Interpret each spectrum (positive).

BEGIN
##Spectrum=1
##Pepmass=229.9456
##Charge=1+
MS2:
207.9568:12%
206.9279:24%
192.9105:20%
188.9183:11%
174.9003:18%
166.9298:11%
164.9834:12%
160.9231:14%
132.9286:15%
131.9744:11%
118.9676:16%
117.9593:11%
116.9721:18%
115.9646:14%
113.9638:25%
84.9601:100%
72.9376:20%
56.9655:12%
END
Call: Likely inorganic or metal-containing ion. Estimated probability 0.65. Eluted at 1.7 min.

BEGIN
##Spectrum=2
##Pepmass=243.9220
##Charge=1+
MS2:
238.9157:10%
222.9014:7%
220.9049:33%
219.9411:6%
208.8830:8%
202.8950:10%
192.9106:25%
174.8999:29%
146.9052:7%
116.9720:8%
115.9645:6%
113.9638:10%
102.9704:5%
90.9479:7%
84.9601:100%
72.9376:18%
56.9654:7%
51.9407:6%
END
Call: Likely inorganic or metal-containing ion. Estimated probability 0.80. Eluted at 1.8 min.

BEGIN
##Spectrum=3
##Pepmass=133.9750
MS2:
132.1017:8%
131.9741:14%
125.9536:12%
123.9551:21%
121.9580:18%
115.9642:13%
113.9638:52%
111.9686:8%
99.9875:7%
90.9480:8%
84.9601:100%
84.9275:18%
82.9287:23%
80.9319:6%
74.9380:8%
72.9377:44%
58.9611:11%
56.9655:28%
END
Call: Likely inorganic or metal-containing ion. Estimated probability 0.65. Eluted at 1.8 min.

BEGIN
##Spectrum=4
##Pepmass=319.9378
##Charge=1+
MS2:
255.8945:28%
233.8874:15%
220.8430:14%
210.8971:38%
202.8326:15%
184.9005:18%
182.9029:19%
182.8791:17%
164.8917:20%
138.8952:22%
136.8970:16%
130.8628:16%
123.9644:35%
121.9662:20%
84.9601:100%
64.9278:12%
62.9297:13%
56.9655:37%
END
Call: Likely inorganic or metal-containing ion. Estimated probability 0.65. Eluted at 1.9 min.

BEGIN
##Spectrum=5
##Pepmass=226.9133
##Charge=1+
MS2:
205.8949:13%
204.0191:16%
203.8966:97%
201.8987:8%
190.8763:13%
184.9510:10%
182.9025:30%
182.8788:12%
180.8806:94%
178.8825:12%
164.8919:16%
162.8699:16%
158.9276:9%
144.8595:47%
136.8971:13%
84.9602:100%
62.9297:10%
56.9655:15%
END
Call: Likely inorganic or metal-containing ion. Estimated probability 0.80. Eluted at 1.8 min.

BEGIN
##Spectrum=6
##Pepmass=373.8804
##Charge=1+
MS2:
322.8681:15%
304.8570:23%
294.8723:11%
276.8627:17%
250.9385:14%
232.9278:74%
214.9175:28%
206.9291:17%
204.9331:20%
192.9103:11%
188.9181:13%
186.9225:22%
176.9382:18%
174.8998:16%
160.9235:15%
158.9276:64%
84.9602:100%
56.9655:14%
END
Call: Likely inorganic or metal-containing ion. Estimated probability 0.65. Eluted at 1.8 min.

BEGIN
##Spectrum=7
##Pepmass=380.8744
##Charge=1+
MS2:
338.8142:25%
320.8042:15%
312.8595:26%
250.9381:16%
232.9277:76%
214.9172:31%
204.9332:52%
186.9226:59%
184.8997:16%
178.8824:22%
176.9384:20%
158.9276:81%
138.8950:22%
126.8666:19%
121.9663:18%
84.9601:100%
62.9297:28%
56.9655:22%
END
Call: Likely inorganic or metal-containing ion. Estimated probability 0.80. Eluted at 1.9 min.

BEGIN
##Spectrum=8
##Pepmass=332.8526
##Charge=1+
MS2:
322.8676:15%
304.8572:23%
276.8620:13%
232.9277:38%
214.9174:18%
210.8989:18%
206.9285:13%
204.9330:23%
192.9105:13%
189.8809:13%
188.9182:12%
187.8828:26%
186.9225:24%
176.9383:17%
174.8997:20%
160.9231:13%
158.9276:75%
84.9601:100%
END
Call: Likely inorganic or metal-containing ion. Estimated probability 0.65. Eluted at 1.8 min.

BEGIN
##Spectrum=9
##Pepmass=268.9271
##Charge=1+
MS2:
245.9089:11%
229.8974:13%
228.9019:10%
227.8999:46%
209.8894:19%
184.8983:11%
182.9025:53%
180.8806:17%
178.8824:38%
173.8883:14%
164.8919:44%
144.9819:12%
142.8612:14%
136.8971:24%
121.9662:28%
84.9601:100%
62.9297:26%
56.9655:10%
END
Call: Likely inorganic or metal-containing ion. Estimated probability 0.65. Eluted at 1.9 min.

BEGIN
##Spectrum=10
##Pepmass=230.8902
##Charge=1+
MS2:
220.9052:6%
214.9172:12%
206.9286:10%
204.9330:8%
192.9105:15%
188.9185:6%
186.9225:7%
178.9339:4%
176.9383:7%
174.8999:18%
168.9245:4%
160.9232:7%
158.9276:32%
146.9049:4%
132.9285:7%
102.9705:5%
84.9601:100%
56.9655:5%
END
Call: Likely inorganic or metal-containing ion. Estimated probability 0.80. Eluted at 1.8 min.

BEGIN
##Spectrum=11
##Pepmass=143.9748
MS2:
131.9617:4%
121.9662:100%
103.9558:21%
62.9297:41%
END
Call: Likely inorganic or metal-containing ion. Estimated probability 0.65. Eluted at 1.9 min.

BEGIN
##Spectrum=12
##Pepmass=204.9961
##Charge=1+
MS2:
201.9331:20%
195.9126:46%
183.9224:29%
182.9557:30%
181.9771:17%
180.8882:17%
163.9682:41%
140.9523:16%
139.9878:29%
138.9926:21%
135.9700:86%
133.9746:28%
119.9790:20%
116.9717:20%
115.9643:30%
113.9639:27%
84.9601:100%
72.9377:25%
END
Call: Likely inorganic or metal-containing ion. Estimated probability 0.65. Eluted at 1.7 min.

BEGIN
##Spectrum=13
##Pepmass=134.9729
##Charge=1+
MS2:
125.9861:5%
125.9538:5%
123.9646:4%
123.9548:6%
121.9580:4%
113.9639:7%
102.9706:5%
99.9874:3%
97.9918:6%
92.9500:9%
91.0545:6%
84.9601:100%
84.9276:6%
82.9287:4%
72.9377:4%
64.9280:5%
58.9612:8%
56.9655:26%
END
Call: Likely inorganic or metal-containing ion. Estimated probability 0.65. Eluted at 1.9 min.

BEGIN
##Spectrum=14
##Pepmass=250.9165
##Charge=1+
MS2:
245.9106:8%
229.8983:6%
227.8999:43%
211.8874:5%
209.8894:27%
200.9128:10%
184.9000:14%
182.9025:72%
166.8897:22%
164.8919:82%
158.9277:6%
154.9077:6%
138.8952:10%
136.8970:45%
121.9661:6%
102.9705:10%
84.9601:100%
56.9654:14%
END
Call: Likely inorganic or metal-containing ion. Estimated probability 0.80. Eluted at 1.9 min.

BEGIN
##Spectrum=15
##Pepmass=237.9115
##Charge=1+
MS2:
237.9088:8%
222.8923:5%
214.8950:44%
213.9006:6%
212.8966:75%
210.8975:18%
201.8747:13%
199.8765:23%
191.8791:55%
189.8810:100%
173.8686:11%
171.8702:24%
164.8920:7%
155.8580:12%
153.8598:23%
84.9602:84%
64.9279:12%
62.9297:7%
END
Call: Likely inorganic or metal-containing ion. Estimated probability 0.80. Eluted at 1.8 min.

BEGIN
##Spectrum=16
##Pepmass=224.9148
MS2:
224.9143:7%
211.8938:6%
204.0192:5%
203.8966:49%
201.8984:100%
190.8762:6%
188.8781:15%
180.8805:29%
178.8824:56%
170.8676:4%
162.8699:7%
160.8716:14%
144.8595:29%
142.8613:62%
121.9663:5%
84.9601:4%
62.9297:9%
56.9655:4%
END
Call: Likely inorganic or metal-containing ion. Estimated probability 0.80. Eluted at 1.9 min.

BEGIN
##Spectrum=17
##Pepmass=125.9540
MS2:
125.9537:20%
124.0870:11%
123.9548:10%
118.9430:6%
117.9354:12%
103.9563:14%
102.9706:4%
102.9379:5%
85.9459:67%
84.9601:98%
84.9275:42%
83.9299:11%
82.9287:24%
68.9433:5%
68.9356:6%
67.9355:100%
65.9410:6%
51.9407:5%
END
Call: Likely inorganic or metal-containing ion. Estimated probability 0.80. Eluted at 1.7 min.

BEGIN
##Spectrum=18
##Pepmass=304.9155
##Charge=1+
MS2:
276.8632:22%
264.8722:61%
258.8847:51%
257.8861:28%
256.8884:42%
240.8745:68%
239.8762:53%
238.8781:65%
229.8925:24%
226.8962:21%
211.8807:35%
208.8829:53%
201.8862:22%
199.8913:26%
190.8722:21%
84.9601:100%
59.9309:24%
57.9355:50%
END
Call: Likely inorganic or metal-containing ion. Estimated probability 0.80. Eluted at 1.8 min.

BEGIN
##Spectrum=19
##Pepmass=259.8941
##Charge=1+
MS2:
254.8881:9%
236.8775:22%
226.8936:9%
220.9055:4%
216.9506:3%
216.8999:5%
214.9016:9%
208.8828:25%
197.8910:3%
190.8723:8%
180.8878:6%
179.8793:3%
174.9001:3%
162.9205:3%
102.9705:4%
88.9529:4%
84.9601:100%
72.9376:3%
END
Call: Likely inorganic or metal-containing ion. Estimated probability 0.65. Eluted at 1.8 min.

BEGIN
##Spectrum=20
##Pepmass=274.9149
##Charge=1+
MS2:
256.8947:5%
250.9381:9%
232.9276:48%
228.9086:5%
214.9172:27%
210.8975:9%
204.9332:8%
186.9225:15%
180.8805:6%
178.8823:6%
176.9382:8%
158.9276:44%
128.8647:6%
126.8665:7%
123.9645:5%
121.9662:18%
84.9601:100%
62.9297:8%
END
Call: Likely inorganic or metal-containing ion. Estimated probability 0.65. Eluted at 1.8 min.

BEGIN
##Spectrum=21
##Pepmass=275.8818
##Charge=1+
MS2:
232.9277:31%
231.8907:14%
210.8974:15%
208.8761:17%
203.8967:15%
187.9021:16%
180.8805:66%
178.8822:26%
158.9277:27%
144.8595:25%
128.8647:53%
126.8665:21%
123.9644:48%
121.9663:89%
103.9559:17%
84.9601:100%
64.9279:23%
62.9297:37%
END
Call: Likely inorganic or metal-containing ion. Estimated probability 0.65. Eluted at 1.9 min.

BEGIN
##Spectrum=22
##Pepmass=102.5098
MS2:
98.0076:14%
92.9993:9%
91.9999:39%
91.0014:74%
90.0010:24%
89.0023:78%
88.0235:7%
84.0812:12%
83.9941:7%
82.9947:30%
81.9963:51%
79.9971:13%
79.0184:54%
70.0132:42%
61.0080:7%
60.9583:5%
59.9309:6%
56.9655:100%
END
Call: No annotation. Eluted at 1.8 min.

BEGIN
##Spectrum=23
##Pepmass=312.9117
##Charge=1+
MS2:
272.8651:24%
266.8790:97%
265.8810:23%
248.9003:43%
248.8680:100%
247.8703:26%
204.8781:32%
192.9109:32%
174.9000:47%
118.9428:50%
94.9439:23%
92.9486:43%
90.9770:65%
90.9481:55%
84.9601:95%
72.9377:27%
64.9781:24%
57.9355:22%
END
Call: Likely inorganic or metal-containing ion. Estimated probability 0.65. Eluted at 1.7 min.

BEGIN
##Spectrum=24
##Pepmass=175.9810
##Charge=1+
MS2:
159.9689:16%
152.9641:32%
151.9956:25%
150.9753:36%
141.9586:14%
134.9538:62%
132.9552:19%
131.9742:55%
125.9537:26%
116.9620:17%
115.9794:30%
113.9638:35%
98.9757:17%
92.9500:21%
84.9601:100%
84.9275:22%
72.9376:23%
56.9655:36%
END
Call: Likely inorganic or metal-containing ion. Estimated probability 0.65. Eluted at 1.8 min.

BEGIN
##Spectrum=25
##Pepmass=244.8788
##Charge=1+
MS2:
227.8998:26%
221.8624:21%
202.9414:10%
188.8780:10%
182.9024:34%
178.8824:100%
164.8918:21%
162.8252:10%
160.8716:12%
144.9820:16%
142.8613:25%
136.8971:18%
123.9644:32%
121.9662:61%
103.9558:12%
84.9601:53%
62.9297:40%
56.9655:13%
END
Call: Likely inorganic or metal-containing ion. Estimated probability 0.65. Eluted at 1.9 min.

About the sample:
MS platform: Q Exactive Plus
Run type: standard
Method: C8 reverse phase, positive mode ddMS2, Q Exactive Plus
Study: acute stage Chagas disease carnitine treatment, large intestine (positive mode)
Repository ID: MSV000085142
